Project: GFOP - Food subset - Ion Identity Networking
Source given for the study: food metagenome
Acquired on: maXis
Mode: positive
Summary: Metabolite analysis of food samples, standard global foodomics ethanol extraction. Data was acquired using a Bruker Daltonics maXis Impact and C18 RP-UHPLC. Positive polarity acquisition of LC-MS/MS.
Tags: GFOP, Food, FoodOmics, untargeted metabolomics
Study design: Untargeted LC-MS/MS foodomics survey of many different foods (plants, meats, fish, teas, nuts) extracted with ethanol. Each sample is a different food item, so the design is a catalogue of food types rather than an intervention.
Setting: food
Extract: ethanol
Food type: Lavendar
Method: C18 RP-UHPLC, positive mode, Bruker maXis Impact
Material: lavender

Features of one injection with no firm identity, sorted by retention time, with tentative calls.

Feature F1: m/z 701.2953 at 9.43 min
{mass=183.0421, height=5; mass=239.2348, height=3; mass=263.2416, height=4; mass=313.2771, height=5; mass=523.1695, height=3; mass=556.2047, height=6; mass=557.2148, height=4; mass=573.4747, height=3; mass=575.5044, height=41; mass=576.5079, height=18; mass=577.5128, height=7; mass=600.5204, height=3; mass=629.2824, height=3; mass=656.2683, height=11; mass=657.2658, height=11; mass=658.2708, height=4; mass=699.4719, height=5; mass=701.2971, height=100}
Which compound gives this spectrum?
Ion formula probably C39H42N4NaO7+. This ion alone may not settle the call.

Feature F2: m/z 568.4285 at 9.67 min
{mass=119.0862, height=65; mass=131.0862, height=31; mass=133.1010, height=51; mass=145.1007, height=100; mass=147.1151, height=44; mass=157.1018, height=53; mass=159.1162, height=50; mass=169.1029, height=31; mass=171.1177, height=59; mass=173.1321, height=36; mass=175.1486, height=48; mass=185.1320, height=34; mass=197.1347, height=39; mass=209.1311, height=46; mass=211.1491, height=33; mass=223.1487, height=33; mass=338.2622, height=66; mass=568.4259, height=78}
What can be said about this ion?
Small ions: 173.1321 C13H17+, 133.1010 C10H13+.

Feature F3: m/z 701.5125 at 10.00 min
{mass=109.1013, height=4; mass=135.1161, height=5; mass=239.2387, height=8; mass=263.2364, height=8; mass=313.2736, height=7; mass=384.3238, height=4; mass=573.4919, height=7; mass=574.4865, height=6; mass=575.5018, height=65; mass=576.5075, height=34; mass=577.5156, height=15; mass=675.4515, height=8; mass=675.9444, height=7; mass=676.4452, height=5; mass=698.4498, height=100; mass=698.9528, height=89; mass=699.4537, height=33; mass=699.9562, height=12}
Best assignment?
The ion is C39H74O8P+. This scan alone may not settle the call. Some main peaks are unassigned, so the spectrum may be mixed.

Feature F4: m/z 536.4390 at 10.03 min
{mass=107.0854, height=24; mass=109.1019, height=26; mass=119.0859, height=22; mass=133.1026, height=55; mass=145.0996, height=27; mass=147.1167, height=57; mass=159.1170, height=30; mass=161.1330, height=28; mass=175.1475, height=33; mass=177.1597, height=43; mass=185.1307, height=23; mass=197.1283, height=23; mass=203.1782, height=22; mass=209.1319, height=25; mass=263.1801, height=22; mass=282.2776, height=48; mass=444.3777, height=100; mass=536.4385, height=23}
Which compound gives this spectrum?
Small ions: 159.1170 C12H15+, 147.1167 C11H15+, 119.0859 C9H11+, 107.0854 C8H11+.

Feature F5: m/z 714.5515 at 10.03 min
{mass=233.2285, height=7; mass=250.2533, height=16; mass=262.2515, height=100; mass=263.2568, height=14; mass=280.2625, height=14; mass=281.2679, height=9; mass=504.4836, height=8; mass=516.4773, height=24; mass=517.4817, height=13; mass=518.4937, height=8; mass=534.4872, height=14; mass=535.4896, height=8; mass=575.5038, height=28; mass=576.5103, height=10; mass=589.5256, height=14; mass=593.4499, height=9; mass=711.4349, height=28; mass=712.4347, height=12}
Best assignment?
The ion is C40H76NO9+.

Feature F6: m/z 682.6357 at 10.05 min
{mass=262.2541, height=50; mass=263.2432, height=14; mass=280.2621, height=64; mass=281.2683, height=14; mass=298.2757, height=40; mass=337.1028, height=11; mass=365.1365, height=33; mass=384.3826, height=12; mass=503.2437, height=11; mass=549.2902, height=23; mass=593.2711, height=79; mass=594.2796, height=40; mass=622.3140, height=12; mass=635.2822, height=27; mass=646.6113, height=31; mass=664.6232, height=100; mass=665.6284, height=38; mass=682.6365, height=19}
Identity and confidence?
C42H84NO5+; most likely C42H83NO5 as [M+H]+. No structure assigned.

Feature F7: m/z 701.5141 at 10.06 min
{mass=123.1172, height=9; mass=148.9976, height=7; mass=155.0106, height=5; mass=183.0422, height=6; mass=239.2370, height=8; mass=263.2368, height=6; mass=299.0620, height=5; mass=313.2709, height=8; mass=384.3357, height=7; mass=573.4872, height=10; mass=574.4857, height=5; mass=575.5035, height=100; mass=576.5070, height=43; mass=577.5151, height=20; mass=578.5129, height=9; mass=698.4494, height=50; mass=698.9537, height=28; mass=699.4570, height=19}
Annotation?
C39H74O8P+; most likely C39H73O8P as [M+H]+. No structure assigned.

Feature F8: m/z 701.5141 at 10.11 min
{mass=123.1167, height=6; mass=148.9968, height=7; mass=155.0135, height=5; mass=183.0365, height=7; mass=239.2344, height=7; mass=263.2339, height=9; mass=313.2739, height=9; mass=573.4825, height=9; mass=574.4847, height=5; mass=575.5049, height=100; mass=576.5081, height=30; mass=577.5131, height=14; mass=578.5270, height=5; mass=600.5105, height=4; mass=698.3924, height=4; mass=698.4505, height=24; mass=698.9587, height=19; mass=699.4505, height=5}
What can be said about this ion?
C39H74O8P+; most likely C39H73O8P as [M+H]+. No structure assigned. Class: Glycerophospholipids.
Structure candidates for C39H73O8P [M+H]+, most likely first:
- 1-palmitoyl-2-linoleoyl-glycero-3-phosphoethanol, CCCCCC=CCC=CCCCCCCCC(=O)OC(COC(=O)CCCCCCCCCCCCCCC)COP(=O)(O)OCC (0.30)
- CCCCCC=CCC=CCCCCCCCC(=O)OCC(COP(=O)(O)OCC)OC(=O)CCCCCCCCCCCCCCC (0.11)
- CCCCCC=CCC=CCCCCCCCC(=O)OC(COC(=O)C(C)CCCCCCCCCCCCC)COP(=O)(O)OCC (0.04)
- not listed (0.55)
Peak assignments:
- 575.5049 C37H67O4+ (loss of C2H7O4P)
- 313.2739 C19H37O3+
- 123.1167 C9H15+
